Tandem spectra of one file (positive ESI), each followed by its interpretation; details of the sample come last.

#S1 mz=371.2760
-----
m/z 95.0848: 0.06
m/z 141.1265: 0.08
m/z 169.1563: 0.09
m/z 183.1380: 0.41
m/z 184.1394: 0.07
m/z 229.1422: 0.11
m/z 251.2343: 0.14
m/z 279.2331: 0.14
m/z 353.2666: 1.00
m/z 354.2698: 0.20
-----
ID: Tentatively the lipid MG 18:2;O (C21H38O5, [M+H]+). Elutes at 358 s.
Annotated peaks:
- 95.0848 C7H11+
- 141.1265 C9H17O+
- 183.1380 C11H19O2+ loss of C10H20O3
- 229.1422 C12H21O4+ loss of C9H18O
- 251.2343 C17H31O+ loss of C4H8O4
- 279.2331 C18H31O2+ loss of C3H8O3
- 353.2666 C21H37O4+ loss of H2O

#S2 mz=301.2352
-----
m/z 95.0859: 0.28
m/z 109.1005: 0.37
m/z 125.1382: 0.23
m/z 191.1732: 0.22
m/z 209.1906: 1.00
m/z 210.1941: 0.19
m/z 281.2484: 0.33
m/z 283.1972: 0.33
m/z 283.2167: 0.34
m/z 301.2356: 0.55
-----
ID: Tentatively the lipid MG 14:1 (C17H32O4, [M+H]+). Some main peaks are unassigned, so the spectrum may be mixed. Elutes at 361 s.

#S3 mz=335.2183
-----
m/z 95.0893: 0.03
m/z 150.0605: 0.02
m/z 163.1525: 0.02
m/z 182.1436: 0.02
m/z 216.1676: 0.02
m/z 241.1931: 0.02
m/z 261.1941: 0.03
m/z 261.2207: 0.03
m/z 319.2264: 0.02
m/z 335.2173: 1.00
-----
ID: Ion formula C18H32NaO4+; adduct and structure open. This ion alone may not settle the call. Elutes at 364 s.

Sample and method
Source given for the study: environmental samples
Instrument: maXis
Run details: setting: semi-arid steppe facility; method: reverse phase C18, positive ESI, maXis II; material: soil swab near human cadaver; treatment: cadaver decomposition
Project: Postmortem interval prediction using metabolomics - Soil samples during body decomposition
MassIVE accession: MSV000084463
